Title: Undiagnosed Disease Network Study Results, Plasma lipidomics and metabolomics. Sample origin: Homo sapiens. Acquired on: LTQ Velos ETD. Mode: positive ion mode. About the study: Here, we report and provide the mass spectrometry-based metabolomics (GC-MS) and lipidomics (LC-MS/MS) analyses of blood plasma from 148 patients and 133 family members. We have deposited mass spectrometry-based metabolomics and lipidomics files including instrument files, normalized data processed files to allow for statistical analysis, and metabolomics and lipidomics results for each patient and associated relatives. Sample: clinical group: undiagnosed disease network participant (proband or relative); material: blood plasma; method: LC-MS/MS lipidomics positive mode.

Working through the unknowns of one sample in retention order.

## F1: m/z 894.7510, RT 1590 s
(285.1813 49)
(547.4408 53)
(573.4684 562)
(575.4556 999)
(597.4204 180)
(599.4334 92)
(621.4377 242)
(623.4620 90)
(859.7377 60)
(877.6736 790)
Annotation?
Best ion formula, uncertain: C57H100NO6+. Much of the strong signal is not assigned to this ion.

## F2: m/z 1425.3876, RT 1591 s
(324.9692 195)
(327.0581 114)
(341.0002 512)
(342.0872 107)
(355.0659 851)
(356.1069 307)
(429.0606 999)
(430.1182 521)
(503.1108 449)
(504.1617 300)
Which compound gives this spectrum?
Reads as siloxane background ion. This scan alone may not settle the call. Estimated probability 0.93.

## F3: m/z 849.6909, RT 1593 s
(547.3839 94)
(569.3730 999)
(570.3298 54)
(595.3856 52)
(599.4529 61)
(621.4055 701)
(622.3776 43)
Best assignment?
The ion is C53H94NaO6+. This scan alone may not settle the call.

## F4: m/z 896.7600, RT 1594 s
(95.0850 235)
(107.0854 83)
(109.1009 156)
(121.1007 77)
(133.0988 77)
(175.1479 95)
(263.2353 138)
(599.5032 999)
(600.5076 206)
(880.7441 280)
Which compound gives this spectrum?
Best ion formula, uncertain: C57H100NO6+.

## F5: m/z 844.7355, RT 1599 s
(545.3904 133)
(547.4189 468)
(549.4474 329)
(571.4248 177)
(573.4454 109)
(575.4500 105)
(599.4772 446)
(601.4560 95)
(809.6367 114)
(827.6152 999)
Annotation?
The ion is C53H98NO6+. This scan alone may not settle the call. Much of the strong signal is not assigned to this ion.

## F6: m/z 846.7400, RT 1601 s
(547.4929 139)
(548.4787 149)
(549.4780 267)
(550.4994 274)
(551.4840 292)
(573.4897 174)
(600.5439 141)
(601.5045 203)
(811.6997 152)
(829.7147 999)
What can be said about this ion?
Best ion formula, uncertain: C53H98NO6+. Class: Glycerolipids. What was isolated is the M+2 isotope of that ion. Estimated probability 0.86.

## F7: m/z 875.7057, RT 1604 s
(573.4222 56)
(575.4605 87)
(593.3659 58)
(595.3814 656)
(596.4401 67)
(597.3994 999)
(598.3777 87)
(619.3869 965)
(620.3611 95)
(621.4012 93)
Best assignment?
The ion is C55H96NaO6+. This scan alone may not settle the call.

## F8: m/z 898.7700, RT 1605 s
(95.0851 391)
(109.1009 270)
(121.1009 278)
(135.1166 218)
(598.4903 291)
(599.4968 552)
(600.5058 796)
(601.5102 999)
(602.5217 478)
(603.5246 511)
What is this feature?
The ion is C57H102NO6+. What was isolated is the M+2 isotope of that ion.
